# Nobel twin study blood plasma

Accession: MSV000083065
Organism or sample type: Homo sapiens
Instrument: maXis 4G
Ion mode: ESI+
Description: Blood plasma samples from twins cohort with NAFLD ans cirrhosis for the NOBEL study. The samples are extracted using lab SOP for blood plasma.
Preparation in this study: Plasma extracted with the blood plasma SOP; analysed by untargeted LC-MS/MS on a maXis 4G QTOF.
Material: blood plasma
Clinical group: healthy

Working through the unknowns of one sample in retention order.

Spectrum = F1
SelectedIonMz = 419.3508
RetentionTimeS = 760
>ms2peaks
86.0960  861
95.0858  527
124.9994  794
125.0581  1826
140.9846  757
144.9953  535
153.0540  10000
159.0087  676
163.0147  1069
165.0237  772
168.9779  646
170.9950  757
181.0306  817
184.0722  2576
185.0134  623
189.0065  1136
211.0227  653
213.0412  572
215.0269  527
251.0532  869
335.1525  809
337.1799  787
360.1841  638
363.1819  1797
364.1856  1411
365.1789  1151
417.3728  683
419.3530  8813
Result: Ion formula probably C27H47O3+. This scan alone may not settle the call.

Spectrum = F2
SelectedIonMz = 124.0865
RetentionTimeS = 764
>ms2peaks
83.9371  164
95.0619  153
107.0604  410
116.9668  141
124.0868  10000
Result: Ion formula probably C6H10N3+.

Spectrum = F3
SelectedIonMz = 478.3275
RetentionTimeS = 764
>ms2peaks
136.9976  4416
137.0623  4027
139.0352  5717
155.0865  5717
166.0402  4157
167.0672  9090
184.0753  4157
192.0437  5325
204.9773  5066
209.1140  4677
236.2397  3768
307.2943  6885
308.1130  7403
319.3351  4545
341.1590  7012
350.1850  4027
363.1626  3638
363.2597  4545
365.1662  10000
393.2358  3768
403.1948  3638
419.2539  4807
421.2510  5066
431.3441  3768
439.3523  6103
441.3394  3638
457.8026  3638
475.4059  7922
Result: Ion formula probably C24H49NO6P+. This scan alone may not settle the call.
